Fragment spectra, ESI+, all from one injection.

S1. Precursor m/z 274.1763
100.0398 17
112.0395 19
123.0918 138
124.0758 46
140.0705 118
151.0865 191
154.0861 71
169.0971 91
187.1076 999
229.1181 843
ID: Ranked ion formulas (unconfirmed): C12H24N3O4+ 0.77. The first would be C12H23N3O4 as [M+H]+. Under C12H24N3O4+: main product ions: 229.1181 C10H17N2O4+, 187.1076 C8H15N2O3+, 169.0971 C8H13N2O2+, 154.0861 C8H12NO2+, 140.0705 C7H10NO2+, 124.0758 C7H10NO+, 123.0918 C7H11N2+. Precursor loses C2H7N to 229.1181. RT 2.4 min.

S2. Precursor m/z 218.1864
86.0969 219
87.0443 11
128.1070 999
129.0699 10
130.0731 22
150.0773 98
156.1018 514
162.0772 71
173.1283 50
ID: Ion formula probably C10H24N3O2+. (p = 0.73). RT 2.5 min.
Assigned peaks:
  86.0969 C5H12N+
  128.1070 C7H14NO+
  173.1283 C8H17N2O2+

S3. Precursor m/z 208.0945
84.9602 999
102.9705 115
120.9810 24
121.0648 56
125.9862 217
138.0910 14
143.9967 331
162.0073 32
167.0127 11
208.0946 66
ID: The ion is C9H15NNaO3+. This ion alone may not settle the call. Much of the strong signal is not assigned to this ion. RT 2.5 min.

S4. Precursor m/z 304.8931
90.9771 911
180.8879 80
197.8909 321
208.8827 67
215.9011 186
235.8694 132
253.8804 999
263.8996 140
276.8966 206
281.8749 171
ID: Likely inorganic or metal-containing ion. (p = 0.80). RT 2.5 min.

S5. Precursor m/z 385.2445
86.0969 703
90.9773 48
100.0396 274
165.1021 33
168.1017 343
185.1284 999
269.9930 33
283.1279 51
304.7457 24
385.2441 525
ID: Ion formula probably C18H33N4O5+. (p = 0.68). RT 2.5 min.
Assigned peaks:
  86.0969 C5H12N+
  100.0396 C4H6NO2+
  168.1017 C9H14NO2+
  185.1284 C9H17N2O2+
  283.1279 C13H19N2O5+
  385.2441 C18H33N4O5+ (precursor)

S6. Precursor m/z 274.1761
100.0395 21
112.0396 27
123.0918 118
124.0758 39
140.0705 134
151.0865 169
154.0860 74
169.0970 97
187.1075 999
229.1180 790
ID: Ranked ion formulas (unconfirmed): C12H24N3O4+ 0.77. The first would be C12H23N3O4 as [M+H]+. Under C12H24N3O4+: peaks explained: 229.1180 C10H17N2O4+, 187.1075 C8H15N2O3+, 169.0970 C8H13N2O2+, 154.0860 C8H12NO2+, 140.0705 C7H10NO2+, 123.0918 C7H11N2+. Precursor loses C2H7N to 229.1180. RT 2.5 min.

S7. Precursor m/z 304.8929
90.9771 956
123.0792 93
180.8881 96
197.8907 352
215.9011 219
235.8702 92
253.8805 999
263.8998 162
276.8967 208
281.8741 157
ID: Likely inorganic or metal-containing ion. (p = 0.80). RT 2.5 min.

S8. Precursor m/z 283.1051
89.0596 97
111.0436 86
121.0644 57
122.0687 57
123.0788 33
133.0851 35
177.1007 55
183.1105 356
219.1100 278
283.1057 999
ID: The ion is C14H16N2NaO3+. This scan alone may not settle the call. RT 2.6 min.

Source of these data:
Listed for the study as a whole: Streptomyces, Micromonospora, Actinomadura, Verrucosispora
Instrument: Q Exactive
Preparation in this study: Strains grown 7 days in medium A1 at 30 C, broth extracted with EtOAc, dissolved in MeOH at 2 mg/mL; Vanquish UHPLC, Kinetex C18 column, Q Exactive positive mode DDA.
Sample metadata: time: 7 days; extract: ethyl acetate; strain: PTE-024; medium: medium A1; method: Q Exactive, C18, positive mode; material: bacterial culture crude extract
Dataset: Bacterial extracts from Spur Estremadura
